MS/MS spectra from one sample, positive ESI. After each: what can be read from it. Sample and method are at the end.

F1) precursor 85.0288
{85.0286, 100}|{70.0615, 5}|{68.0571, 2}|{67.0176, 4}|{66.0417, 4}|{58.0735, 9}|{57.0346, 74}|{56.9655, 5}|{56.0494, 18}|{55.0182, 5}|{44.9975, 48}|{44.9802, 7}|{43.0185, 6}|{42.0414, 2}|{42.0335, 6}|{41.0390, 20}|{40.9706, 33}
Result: Best ion formula, uncertain: C4H5O2+. This spectrum alone may not be enough to confirm it.

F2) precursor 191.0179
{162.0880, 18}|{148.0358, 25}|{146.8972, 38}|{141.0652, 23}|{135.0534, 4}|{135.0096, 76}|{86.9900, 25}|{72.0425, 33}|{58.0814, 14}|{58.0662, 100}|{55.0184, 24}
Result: Fragments with one fitting formula: 55.0184 C3H3O+.

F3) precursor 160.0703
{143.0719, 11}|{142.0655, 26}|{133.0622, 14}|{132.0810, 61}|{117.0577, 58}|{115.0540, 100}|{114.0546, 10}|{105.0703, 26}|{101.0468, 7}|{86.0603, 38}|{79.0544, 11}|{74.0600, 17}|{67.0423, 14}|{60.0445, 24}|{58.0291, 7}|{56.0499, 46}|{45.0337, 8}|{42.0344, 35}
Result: Fragments with one fitting formula: 114.0546 C5H8NO2+, 86.0603 C4H8NO+, 74.0600 C3H8NO+, 60.0445 C2H6NO+, 58.0291 C2H4NO+, 56.0499 C3H6N+, 45.0337 C2H5O+, 42.0344 C2H4N+.

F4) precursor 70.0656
{70.0655, 100} C4H8N+ (precursor)|{54.9265, 1}|{53.0392, 10} C4H5+ (NH3 lost)|{44.9797, 1}|{44.0511, 7}|{43.0545, 26} C3H7+ (HCN lost)|{43.0414, 5}|{42.0344, 24} C2H4N+ (C2H4 lost)|{41.0389, 7} C3H5+ (CH3N lost)
Result: Likely formula C4H7N ([M+H]+, ion C4H8N+).
Ranked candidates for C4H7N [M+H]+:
2-methylcyclopropan-1-imine, CC1CC1=N, p=0.11
something else, p=0.89

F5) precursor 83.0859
{83.0878, 5}|{68.9529, 6}|{65.9820, 12}|{56.0498, 18}|{55.9342, 16}|{55.0543, 100} C4H7+ (C2H4 lost)|{55.0293, 10}|{54.9476, 10}|{53.9392, 17}|{53.0387, 8} C4H5+ (C2H6 lost)|{49.9883, 9}|{43.0552, 9} C3H7+ (C3H4 lost)|{42.0346, 12}|{41.0389, 53} C3H5+ (C3H6 lost)
Result: Best ion formula, uncertain: C6H11+. This spectrum alone may not be enough to confirm it.

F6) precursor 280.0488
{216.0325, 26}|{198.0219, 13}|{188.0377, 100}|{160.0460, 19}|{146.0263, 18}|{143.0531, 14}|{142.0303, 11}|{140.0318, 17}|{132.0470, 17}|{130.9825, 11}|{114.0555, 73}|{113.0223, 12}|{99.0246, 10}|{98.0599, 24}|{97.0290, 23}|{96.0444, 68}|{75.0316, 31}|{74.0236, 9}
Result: Mass differences fit CH2O2 + H2O to 216.0325. Fragments with one fitting formula: 98.0599 C5H8NO+, 96.0444 C5H6NO+, 74.0236 C2H4NO2+. Formula candidates: C9H14NO7S+ (score 0.17, explains 57%).

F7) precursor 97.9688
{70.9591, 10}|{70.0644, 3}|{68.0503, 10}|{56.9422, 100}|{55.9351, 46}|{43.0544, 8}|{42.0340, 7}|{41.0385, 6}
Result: Reads as inorganic or metal-containing ion.

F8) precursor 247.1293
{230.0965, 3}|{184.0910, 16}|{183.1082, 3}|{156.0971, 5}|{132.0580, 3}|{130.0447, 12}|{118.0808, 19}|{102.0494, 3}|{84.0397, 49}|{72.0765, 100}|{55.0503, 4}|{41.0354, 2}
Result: Best ion formula, uncertain: C10H19N2O5+. This spectrum alone may not be enough to confirm it. Some main peaks are unassigned, so the spectrum may be mixed.

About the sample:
Organism or sample type: Homo sapiens
MS platform: 6545 Q-TOF LC/MS
Run details: dose: 15 uL injection
Title: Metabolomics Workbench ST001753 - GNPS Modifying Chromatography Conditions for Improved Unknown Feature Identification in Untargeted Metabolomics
